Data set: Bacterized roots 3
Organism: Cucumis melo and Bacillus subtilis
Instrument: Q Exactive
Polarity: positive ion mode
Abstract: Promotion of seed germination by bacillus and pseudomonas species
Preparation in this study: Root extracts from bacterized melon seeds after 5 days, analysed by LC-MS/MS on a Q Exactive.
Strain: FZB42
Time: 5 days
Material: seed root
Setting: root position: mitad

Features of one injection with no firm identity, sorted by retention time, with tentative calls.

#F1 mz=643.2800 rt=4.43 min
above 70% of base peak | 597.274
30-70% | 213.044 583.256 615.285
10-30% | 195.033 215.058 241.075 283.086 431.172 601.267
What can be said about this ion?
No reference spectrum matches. No confident formula. Losses from the precursor: CO to 615.285, CH2O2 to 597.274.

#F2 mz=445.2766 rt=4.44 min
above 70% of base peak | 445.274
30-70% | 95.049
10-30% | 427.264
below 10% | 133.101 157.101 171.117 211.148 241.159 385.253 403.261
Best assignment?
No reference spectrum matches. No confident formula. Fragments with one fitting formula: 171.117 C13H15+, 157.101 C12H13+, 133.101 C10H13+, 95.049 C6H7O+.

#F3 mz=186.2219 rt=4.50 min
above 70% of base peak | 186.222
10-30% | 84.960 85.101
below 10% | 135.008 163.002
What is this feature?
Ion formula C12H28N+; adduct and structure open.

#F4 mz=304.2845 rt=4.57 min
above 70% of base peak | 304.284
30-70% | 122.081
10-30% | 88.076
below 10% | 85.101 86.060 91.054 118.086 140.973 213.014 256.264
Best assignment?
Tentatively N,N-bis(2-hydroxyethyl)tridecan-1-amine oxide, CCCCCCCCCCCCC[N+]([O-])(CCO)CCO or a related isomer (C17H37NO3, [M+H]+). Likely class: Organonitrogen compounds.
Peak assignments: 85.101 = C6H13+ | 86.060 = C4H8NO+ | 88.076 = C4H10NO+ | 91.054 = C7H7+ | 118.086 = C5H12NO2+ | 122.081 = C4H12NO3+ | 256.264 = C16H34NO+ | 304.284 = C17H38NO3+ (precursor)
Possible structures for C17H37NO3 [M+H]+ (probability): 0.64 N,N-bis(2-hydroxyethyl)tridecan-1-amine oxide, CCCCCCCCCCCCC[N+]([O-])(CCO)CCO | 0.36 something else

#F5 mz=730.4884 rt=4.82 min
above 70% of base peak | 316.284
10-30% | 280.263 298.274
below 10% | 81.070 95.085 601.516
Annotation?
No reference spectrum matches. Ranked ion formulas (unconfirmed): C42H68NO9+ (score 0.65, explains 92%). If right, neutral C42H67NO9, [M+H]+. Assuming C42H68NO9+: fragment formulas: 316.284 C18H38NO3+, 298.274 C18H36NO2+, 280.263 C18H34NO+, 95.085 C7H11+.

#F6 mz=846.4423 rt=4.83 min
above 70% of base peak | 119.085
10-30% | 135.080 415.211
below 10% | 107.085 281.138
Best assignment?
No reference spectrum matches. No confident formula. Fragments with one fitting formula: 135.080 C9H11O+, 119.085 C9H11+, 107.085 C8H11+.

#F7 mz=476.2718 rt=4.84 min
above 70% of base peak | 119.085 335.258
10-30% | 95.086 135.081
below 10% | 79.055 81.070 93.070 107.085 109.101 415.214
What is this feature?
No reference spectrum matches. No confident formula. Fragments with one fitting formula: 135.081 C9H11O+, 119.085 C9H11+, 107.085 C8H11+, 95.086 C7H11+, 93.070 C7H9+, 81.070 C6H9+.

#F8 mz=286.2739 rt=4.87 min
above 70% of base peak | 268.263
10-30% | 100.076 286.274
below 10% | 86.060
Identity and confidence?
C17H36NO2+; most likely C17H35NO2 as [M+H]+. No structure assigned.
Peak assignments: 86.060 = C4H8NO+ | 100.076 = C5H10NO+ | 268.263 = C17H34NO+ | 286.274 = C17H36NO2+ (precursor)
